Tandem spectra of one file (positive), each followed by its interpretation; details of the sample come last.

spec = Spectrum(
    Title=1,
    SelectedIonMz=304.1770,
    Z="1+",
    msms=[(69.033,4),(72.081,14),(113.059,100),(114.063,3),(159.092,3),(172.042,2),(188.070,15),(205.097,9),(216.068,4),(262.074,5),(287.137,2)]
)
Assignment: Low-mass fragments fit 113.059 C6H9O2+, 72.081 C4H10N+. Retention time: 2.4 min.

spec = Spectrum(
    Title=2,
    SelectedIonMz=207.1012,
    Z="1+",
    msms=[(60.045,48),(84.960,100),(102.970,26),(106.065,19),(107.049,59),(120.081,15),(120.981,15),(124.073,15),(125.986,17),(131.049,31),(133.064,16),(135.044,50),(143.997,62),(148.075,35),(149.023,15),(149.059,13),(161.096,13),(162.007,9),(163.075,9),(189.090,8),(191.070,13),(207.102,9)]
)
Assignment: Losses from the precursor: CH2O2 to 161.096. Low-mass fragments fit 107.049 C7H7O+, 60.045 C2H6NO+. Retention time: 2.5 min.

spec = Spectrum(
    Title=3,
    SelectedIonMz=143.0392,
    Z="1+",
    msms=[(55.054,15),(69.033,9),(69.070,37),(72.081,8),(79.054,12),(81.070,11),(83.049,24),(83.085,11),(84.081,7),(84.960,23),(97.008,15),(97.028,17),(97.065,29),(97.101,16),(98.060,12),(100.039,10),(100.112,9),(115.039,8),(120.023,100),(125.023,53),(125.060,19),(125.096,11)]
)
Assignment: Low-mass fragments fit 98.060 C5H8NO+, 97.065 C6H9O+, 83.049 C5H7O+, 81.070 C6H9+, 79.054 C6H7+, 69.070 C5H9+, 69.033 C4H5O+, 55.054 C4H7+. Retention time: 2.5 min.

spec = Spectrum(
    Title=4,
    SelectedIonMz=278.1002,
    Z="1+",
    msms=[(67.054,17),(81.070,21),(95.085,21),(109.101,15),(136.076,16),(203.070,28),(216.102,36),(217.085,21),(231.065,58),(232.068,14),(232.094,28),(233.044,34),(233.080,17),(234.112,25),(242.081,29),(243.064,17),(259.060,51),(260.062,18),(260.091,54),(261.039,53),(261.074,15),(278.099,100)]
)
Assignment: Losses from the precursor: H2O to 260.091, H2O + NH3 to 243.064, CH3NO to 233.080, CH2O2 to 232.094. Low-mass fragments fit 136.076 C8H10NO+, 109.101 C8H13+, 95.085 C7H11+, 81.070 C6H9+, 67.054 C5H7+. Often a marker: 136.076 (tyrosine immonium); isomers are possible. Retention time: 2.5 min.

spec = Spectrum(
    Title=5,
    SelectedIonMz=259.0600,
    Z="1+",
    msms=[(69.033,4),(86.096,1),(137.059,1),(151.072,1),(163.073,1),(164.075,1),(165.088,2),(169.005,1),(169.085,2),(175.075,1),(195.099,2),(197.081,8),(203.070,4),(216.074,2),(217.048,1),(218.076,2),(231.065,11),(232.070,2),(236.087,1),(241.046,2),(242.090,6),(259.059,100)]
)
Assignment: Ion formula probably C14H11O5+. Retention time: 2.5 min.

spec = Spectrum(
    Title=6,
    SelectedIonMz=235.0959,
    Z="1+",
    msms=[(139.074,4),(151.073,6),(161.059,4,"C10H9O2+ (loss of C3H6O2)"),(161.096,14,"C11H13O+ (loss of C2H2O3)"),(174.067,7),(175.075,27,"C11H11O2+ (loss of C2H4O2)"),(179.106,5,"C11H15O2+ (loss of C2O2)"),(185.059,11,"C12H9O2+ (loss of CH6O2)"),(189.054,52,"C11H9O3+ (loss of C2H6O)"),(189.090,34,"C12H13O2+ (loss of CH2O2)"),(190.083,7),(191.070,22,"C11H11O3+ (loss of C2H4O)"),(193.049,23,"C10H9O4+ (loss of C3H6)"),(193.138,5),(202.107,5),(207.063,15),(217.049,96),(217.085,100,"C13H13O3+ (loss of H2O)"),(217.120,5),(218.052,7),(218.089,7),(235.095,67,"C13H15O4+ precursor")]
)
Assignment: Likely formula C13H14O4 ([M+H]+, ion C13H15O4+). Confidence 0.83. Retention time: 2.5 min.

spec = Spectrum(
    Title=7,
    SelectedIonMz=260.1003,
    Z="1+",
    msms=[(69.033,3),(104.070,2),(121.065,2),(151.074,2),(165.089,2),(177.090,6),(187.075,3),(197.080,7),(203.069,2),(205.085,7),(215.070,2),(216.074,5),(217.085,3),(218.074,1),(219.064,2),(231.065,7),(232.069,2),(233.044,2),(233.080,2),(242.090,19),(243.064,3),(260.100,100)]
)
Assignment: Losses from the precursor: H2O to 242.090. Low-mass fragments fit 121.065 C8H9O+, 104.070 C4H10NO2+, 69.033 C4H5O+. Retention time: 2.5 min.

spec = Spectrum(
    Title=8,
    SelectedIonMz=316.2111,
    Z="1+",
    msms=[(57.070,3),(62.060,5,"C2H8NO+"),(76.075,7,"C3H10NO+"),(81.070,11,"C6H9+"),(84.081,5,"C5H10N+"),(86.096,4),(95.085,3),(102.091,97,"C5H12NO+"),(103.095,3),(115.039,4,"C5H7O3+"),(116.107,51,"C6H14NO+"),(123.117,44,"C9H15+"),(128.106,3),(142.122,3),(143.094,4),(159.065,3),(176.091,4),(184.169,2),(193.138,4),(211.050,2),(216.123,13,"C10H18NO4+"),(316.211,100,"C16H30NO5+ precursor")]
)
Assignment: Tentatively COC(=O)CCC(=O)OCCN1C(C)(C)CC(O)CC1(C)C or a related isomer (C16H29NO5, [M+H]+). Class: Fatty Acyls. Confidence 0.52. Retention time: 2.5 min.
Candidates for C16H29NO5 [M+H]+, with the chance of each: COC(=O)CCC(=O)OCCN1C(C)(C)CC(O)CC1(C)C: 21% | C=C(CC(=O)OC)OOCCN1C(C)(C)CC(O)CC1(C)C: 6% | COC(=O)CCC(=O)OCCN1C(C)(C)CCC(O)C1(C)C: 5% | COC(=O)CCC(=O)OC1CC(C)(C)N(CCO)C(C)(C)C1 (in silico): 3% | none of these: 65%

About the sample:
Species: Alternaria
Acquired on: Q Exactive
Material: fungal culture extract
Time: 3 weeks
Extract: ethyl acetate
Method: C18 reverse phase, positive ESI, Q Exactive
Title: Chemical and Genetic Fungal Diversity
MassIVE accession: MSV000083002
